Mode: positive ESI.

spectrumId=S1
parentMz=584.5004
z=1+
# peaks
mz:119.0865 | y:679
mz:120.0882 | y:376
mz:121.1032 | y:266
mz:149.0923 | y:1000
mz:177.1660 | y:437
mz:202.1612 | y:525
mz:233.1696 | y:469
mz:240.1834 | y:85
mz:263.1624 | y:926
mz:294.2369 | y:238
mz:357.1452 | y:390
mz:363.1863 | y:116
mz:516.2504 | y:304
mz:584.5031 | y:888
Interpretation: Tentative composition C36H67NNaO3+. Another ion of the same compound would help confirm this. RT 669 s.

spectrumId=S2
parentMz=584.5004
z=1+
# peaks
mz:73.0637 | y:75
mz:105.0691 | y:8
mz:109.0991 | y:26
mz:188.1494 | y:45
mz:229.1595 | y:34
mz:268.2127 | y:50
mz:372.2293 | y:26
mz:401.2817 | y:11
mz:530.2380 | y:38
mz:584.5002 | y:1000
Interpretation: Ion formula C36H67NNaO3+; adduct and structure open. Another ion of the same compound would help confirm this. RT 670 s.

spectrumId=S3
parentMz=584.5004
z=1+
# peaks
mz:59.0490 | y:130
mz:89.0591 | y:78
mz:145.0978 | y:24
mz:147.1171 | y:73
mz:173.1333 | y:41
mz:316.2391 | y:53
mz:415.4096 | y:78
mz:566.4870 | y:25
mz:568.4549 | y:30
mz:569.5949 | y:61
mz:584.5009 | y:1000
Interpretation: A weak lead: Cer 36:3;O2, C36H67NO3, [M+Na]+. Another ion of the same compound would help confirm this. Confidence 0.59. RT 671 s.
Peak assignments: 59.0490 C3H7O+; 147.1171 C11H15+; 173.1333 C13H17+; 316.2391 C21H32O2+•; 584.5009 precursor

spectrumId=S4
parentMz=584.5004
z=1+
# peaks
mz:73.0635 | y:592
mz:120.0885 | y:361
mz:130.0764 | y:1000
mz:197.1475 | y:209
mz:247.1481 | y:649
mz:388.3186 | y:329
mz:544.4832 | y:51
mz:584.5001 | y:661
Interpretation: Ion formula C36H67NNaO3+; adduct and structure open. Another ion of the same compound would help confirm this. RT 671 s.

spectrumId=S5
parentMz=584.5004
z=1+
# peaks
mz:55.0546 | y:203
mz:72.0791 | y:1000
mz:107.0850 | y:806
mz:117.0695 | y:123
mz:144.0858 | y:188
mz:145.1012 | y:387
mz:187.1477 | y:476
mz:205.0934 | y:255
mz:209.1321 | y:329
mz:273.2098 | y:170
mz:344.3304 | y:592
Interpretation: Tentative composition C36H67NNaO3+. Another ion of the same compound would help confirm this. Confidence 0.58. RT 671 s.
Peak assignments: 55.0546 C4H7+; 107.0850 C8H11+; 117.0695 C9H9+; 145.1012 C11H13+; 187.1477 C14H19+; 209.1321 C16H17+; 273.2098 C18H27NO+•

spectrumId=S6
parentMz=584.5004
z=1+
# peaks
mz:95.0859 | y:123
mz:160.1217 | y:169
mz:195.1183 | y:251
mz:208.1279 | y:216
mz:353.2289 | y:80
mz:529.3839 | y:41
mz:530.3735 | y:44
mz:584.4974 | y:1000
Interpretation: Tentative composition C36H67NNaO3+. Another ion of the same compound would help confirm this. RT 673 s.

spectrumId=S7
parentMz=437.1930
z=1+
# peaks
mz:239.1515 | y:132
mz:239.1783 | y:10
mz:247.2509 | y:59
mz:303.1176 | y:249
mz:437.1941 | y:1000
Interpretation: Tentative composition C24H30NaO6+. This scan alone may not settle the call. RT 675 s.

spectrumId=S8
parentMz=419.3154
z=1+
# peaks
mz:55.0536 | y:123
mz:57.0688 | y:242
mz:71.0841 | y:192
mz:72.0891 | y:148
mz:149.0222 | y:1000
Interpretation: Ion formula C26H43O4+; adduct and structure open. RT 676 s.

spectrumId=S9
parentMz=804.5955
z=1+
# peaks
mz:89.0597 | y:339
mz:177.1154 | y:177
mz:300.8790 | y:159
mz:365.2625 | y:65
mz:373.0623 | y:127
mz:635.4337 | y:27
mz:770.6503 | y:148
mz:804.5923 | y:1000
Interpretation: Tentative composition C40H87NO12P+. Confidence 0.55. RT 676 s.
Peak assignments: 89.0597 C4H9O2+; 177.1154 C11H15NO+•; 804.5923 precursor

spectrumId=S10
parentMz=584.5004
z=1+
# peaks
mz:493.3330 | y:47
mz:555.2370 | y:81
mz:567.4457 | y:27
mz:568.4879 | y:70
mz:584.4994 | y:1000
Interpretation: Ion formula C36H67NNaO3+; adduct and structure open. Another ion of the same compound would help confirm this. RT 677 s.

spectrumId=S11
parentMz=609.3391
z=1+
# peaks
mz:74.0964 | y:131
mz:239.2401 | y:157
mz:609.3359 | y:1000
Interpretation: Tentative composition C34H50NaO8+. This scan alone may not settle the call. RT 677 s.

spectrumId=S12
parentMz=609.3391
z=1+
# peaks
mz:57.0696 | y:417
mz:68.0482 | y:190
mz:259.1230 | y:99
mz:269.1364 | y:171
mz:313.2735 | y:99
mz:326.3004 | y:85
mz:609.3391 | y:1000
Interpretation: Tentative composition C34H50NaO8+. This scan alone may not settle the call. Confidence 0.71. RT 677 s.
Peak assignments: 57.0696 C4H9+; 269.1364 C12H22NaO5+; 313.2735 C19H37O3+; 609.3391 precursor

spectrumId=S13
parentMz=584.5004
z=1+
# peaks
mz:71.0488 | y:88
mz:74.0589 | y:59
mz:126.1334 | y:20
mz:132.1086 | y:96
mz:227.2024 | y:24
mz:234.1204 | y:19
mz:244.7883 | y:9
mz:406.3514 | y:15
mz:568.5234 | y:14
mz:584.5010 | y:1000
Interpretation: Ion formula C36H67NNaO3+; adduct and structure open. Another ion of the same compound would help confirm this. RT 678 s.

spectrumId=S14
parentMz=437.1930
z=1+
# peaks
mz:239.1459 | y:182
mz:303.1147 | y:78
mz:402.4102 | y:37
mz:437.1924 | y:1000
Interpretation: Tentative composition C24H30NaO6+. This scan alone may not settle the call. RT 678 s.

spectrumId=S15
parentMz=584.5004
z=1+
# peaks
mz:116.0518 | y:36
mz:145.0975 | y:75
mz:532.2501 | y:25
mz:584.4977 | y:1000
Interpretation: Tentative composition C36H67NNaO3+. Another ion of the same compound would help confirm this. RT 679 s.

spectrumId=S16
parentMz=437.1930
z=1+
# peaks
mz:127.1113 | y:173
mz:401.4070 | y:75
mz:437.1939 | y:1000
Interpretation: Tentative composition C24H30NaO6+. This scan alone may not settle the call. Confidence 0.70. RT 679 s.
Peak assignments: 127.1113 C8H15O+; 437.1939 precursor

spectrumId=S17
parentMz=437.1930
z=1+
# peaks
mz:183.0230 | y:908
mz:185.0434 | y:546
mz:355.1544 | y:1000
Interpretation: [M+Na]+ of C24H30O6; a weak lead is Eplerenone, COC(=O)C1CC2=CC(=O)CCC2(C)C23OC2CC2(C)C(CCC24CCC(=O)O4)C13 or something close to it. This scan alone may not settle the call. Confidence 0.56. RT 680 s.
Ranked candidates for C24H30O6 [M+Na]+: Eplerenone, COC(=O)C1CC2=CC(=O)CCC2(C)C23OC2CC2(C)C(CCC24CCC(=O)O4)C13, p=0.44; something else, p=0.56
Peak assignments: 185.0434 C8H9O5+; 355.1544 C21H23O5+ (C3H7NaO lost)

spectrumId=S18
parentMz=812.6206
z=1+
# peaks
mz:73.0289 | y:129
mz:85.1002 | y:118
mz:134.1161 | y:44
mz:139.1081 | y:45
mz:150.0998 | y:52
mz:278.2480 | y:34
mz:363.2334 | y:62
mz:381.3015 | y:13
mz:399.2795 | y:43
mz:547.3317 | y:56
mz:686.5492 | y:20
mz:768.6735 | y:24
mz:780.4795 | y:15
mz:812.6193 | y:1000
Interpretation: C44H87NNaO10+; most likely C44H87NO10 as [M+Na]+. No structure assigned. This scan alone may not settle the call. Confidence 0.77. RT 680 s.
Peak assignments: 73.0289 C3H5O2+; 85.1002 C6H13+; 278.2480 C18H32NO+; 363.2334 C25H31O2+; 381.3015 C23H41O4+; 686.5492 C43H74O6+•; 812.6193 precursor

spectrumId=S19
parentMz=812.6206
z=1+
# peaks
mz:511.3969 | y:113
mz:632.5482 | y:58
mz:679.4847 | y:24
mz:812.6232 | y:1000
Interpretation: C44H87NNaO10+; most likely C44H87NO10 as [M+Na]+. No structure assigned. This scan alone may not settle the call. Confidence 0.77. RT 681 s.
Peak assignments: 632.5482 C36H74NO7+ (C8H13NaO3 lost); 812.6232 precursor

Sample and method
Organism or sample type: Tunicata
MS platform: 6545 Q-TOF LC/MS
Preparation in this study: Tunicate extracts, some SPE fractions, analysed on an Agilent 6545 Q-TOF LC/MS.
Material: tunicate
Method: Agilent 6545 Q-TOF LC/MS
Title: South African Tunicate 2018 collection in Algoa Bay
